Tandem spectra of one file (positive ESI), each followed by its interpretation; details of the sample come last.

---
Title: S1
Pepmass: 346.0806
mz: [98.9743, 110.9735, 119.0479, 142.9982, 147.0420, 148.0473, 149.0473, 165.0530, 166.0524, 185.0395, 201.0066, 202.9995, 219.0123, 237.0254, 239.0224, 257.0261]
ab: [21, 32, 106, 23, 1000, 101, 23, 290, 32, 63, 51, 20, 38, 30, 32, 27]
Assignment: No confident match or formula. Elutes at 2.1 min.

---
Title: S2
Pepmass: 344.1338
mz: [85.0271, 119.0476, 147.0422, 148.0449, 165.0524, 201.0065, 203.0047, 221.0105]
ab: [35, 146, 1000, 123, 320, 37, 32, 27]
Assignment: [M+NH4]+ of C15H18O8; a weak lead is Coumaroyl Hexoside, O=C(C=Cc1ccc(O)cc1)OC1OC(CO)C(O)C(O)C1O or something close to it. Likely class: Cinnamic acids and derivatives. Elutes at 2.4 min.
Assigned peaks: 119.0476 = C8H7O+; 147.0422 = C9H7O2+; 165.0524 = C9H9O3+
Chance of each structure for C15H18O8 [M+NH4]+: Coumaroyl Hexoside, O=C(C=Cc1ccc(O)cc1)OC1OC(CO)C(O)C(O)C1O (0.56); O=C(C=Cc1ccccc1O)OC1OC(CO)C(O)C(O)C1O (0.05); O=C(C=Cc1ccc(O)cc1)OCC1OC(O)C(O)C(O)C1O (0.04); O=C(O)C=Cc1ccc(OC2OC(CO)C(O)C(O)C2O)cc1 (0.04); not listed (0.31)

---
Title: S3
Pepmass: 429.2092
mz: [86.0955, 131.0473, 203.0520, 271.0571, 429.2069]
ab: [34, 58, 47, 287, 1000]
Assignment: [M+Na]+ of C20H30N4O5; a weak lead is Leu-Phe-Gln, CC(C)CC(N)C(=O)NC(Cc1ccccc1)C(=O)NC(CCC(N)=O)C(=O)O or something close to it. Likely class: Polypeptides. Another ion of the same compound would help confirm this. Elutes at 2.6 min.
Assigned peaks: 86.0955 = C5H12N+; 131.0473 = C9H7O+; 271.0571 = C13H12NaO5+; 429.2069 = precursor

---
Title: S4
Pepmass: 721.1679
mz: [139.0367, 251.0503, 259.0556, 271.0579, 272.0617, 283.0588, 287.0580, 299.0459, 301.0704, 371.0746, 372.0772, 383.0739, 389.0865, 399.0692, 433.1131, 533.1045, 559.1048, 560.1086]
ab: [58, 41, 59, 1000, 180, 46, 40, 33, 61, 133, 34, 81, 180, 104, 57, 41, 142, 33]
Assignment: Losses from the precursor: C6H10O5 to 559.1048. Ranked ion formulas (unconfirmed): C43H29O11+ 0.15. Elutes at 2.9 min.

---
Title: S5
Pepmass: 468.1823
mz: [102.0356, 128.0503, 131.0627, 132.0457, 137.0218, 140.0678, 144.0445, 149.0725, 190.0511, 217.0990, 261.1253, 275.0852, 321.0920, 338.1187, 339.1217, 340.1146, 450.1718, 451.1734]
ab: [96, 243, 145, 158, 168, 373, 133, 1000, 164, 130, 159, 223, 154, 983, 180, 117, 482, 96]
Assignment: C18H34N3O7S2+; most likely C18H33N3O7S2 as [M+H]+. No structure assigned. Likely class: Carboxylic acids and derivatives. Elutes at 3.1 min.
Assigned peaks: 102.0356 = C4H8NS+; 128.0503 = C6H10NS+; 131.0627 = C5H11N2S+; 132.0457 = C5H10NOS+; 137.0218 = C7H5O3+; 140.0678 = C7H10NO2+; 149.0725 = C5H13N2OS+; 190.0511 = C7H12NO3S+; 450.1718 = C18H32N3O6S2+ loss of H2O

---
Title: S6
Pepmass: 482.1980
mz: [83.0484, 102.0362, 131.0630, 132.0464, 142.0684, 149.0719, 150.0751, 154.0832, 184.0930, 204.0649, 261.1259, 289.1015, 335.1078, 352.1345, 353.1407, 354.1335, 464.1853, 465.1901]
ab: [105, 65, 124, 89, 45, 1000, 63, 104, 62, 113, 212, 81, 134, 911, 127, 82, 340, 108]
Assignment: C19H36N3O7S2+; most likely C19H35N3O7S2 as [M+H]+. No structure assigned. Likely class: Carboxylic acids and derivatives. Elutes at 3.3 min.
Assigned peaks: 83.0484 = C5H7O+; 102.0362 = C4H8NS+; 131.0630 = C5H11N2S+; 132.0464 = C5H10NOS+; 142.0684 = C7H12NS+; 149.0719 = C5H13N2OS+; 154.0832 = C8H12NO2+; 184.0930 = C9H14NO3+; 464.1853 = C19H34N3O6S2+ loss of H2O

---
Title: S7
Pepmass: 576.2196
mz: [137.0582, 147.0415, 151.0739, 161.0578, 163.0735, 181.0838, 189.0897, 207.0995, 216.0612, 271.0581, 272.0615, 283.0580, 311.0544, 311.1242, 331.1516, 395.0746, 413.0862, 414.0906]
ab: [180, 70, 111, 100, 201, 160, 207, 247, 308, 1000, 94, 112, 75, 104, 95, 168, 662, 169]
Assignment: Ranked ion formulas (unconfirmed): C32H34NO9+ 0.08. Elutes at 3.4 min.

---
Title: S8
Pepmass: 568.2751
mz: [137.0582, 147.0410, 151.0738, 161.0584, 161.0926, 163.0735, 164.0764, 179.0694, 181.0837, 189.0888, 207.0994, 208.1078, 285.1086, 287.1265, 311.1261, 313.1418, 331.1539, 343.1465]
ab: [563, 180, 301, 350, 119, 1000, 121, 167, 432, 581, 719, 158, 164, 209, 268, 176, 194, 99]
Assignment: Best ion formula, uncertain: C27H39N5NaO7+. Another ion of the same compound would help confirm this. Elutes at 3.5 min.
Assigned peaks: 137.0582 = C8H9O2+; 151.0738 = C9H11O2+; 161.0584 = C10H9O2+; 163.0735 = C10H11O2+; 179.0694 = C10H11O3+; 181.0837 = C10H13O3+; 189.0888 = C12H13O2+; 207.0994 = C12H15O3+

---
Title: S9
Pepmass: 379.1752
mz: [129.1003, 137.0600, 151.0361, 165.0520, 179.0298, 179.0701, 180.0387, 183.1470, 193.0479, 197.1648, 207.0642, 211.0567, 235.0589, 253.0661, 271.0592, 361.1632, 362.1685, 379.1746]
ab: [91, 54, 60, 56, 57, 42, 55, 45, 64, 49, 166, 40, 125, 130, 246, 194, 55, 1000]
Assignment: Losses from the precursor: H2O to 361.1632. Ranked ion formulas (unconfirmed): C21H23N4O3+ 0.66. If right, neutral C21H22N4O3, [M+H]+. Assuming C21H23N4O3+: peaks explained: 361.1632 C21H21N4O2+, 253.0661 C13H9N4O2+, 235.0589 C13H7N4O+, 211.0567 C11H7N4O+, 207.0642 C12H7N4+, 180.0387 C7H6N3O3+, 179.0701 C10H11O3+, 165.0520 C9H9O3+, 151.0361 C8H7O3+, 137.0600 C8H9O2+, 129.1003 C6H13N2O+. Elutes at 3.5 min.

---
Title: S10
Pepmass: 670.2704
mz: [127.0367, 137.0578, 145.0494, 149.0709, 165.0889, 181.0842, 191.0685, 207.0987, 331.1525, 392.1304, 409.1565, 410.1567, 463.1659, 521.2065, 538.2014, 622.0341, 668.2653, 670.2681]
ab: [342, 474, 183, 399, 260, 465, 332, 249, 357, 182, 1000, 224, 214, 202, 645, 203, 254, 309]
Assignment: Ion formula C31H44NO15+; adduct and structure open. A better scan would help confirm this. Elutes at 3.5 min.
Assigned peaks: 127.0367 = C6H7O3+; 137.0578 = C8H9O2+; 145.0494 = C6H9O4+; 165.0889 = C10H13O2+; 181.0842 = C10H13O3+; 191.0685 = C11H11O3+; 207.0987 = C12H15O3+; 392.1304 = C19H22NO8+; 410.1567 = C16H28NO11+; 463.1659 = C16H31O15+; 521.2065 = C30H33O8+

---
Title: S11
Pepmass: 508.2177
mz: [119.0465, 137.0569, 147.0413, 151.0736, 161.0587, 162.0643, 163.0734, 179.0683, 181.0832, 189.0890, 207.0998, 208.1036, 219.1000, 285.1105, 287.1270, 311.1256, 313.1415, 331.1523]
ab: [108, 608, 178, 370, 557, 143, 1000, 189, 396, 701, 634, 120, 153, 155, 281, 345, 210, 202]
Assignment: C25H34NO10+; most likely C25H30O10 as [M+NH4]+. No structure assigned. Elutes at 3.7 min.
Assigned peaks: 119.0465 = C8H7O+; 137.0569 = C8H9O2+; 147.0413 = C9H7O2+; 151.0736 = C9H11O2+; 161.0587 = C10H9O2+; 163.0734 = C10H11O2+; 179.0683 = C10H11O3+; 181.0832 = C10H13O3+; 189.0890 = C12H13O2+; 207.0998 = C12H15O3+; 219.1000 = C13H15O3+; 285.1105 = C17H17O4+; 311.1256 = C19H19O4+; 313.1415 = C19H21O4+

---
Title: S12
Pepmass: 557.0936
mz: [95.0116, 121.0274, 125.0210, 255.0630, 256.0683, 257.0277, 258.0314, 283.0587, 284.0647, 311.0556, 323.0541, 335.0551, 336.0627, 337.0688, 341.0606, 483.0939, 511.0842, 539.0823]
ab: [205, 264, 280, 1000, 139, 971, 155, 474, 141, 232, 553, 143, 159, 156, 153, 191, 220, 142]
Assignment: Losses from the precursor: H2O to 539.0823, CH2O2 to 511.0842, C2H2O3 to 483.0939. Ranked ion formulas (unconfirmed): C26H21O14+ 0.70; C26H22ClN2O10+ 0.10. If right, neutral C26H20O14, [M+H]+. Assuming C26H21O14+: peaks explained: 539.0823 C26H19O13+, 511.0842 C25H19O12+, 341.0606 C18H13O7+, 283.0587 C16H11O5+, 257.0277 C10H9O8+, 255.0630 C15H11O4+, 125.0210 C6H5O3+, 121.0274 C7H5O2+, 95.0116 C5H3O2+. Elutes at 3.7 min.

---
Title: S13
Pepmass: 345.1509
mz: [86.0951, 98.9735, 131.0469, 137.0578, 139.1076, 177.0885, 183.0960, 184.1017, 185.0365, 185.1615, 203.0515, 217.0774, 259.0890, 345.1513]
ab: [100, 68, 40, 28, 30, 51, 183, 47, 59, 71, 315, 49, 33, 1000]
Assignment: Losses from the precursor: C6H10O5 to 183.0960. Low-mass fragments fit 86.0951 C5H12N+. Often a marker: 86.0951 (leucine or isoleucine immonium); isomers are possible. Elutes at 3.8 min.

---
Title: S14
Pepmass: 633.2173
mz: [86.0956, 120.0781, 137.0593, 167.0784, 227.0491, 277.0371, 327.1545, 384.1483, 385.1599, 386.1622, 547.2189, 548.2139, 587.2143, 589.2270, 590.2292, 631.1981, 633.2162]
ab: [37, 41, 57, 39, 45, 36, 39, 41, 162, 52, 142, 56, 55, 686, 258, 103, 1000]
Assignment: Ion formula C29H38NaO14+; adduct and structure open. Another ion of the same compound would help confirm this. Elutes at 3.9 min.

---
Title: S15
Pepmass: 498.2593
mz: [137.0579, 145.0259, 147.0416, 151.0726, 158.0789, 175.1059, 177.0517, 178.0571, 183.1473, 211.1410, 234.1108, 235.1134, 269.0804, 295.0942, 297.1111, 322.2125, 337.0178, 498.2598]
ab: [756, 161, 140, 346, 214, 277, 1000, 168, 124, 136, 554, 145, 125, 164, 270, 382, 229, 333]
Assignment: [M+H]+ of C27H35N3O6; a weak lead is Di-feruloyl-spermidine, COc1cc(C=CC(=O)NCCCCNCCCNC(=O)C=Cc2ccc(O)c(OC)c2)ccc1O or something close to it. Elutes at 4.0 min.
Assigned peaks: 137.0579 = C8H9O2+; 145.0259 = C9H5O2+; 147.0416 = C9H7O2+; 151.0726 = C9H11O2+; 158.0789 = C7H12NO3+; 175.1059 = C7H15N2O3+; 177.0517 = C10H9O3+; 183.1473 = C10H19N2O+; 211.1410 = C11H19N2O2+; 234.1108 = C13H16NO3+; 295.0942 = C18H15O4+; 297.1111 = C18H17O4+; 498.2598 = precursor
Chance of each structure for C27H35N3O6 [M+H]+: Di-feruloyl-spermidine, COc1cc(C=CC(=O)NCCCCNCCCNC(=O)C=Cc2ccc(O)c(OC)c2)ccc1O (0.37); COc1cc(C=CC(=O)NCCCCN(CCCN)C(=O)C=Cc2ccc(O)c(OC)c2)ccc1O (0.05); COc1cc(C=CC(=O)NCCCN(CCCCN)C(=O)C=Cc2ccc(O)c(OC)c2)ccc1O (0.04); not listed (0.54)

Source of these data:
Source given for the study: food metagenome
Acquired on: maXis
Material: food and beverage
Method: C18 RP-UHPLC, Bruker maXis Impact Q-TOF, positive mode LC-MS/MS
Extract: ethanol
Dataset: Global Foodomics dataset 3500
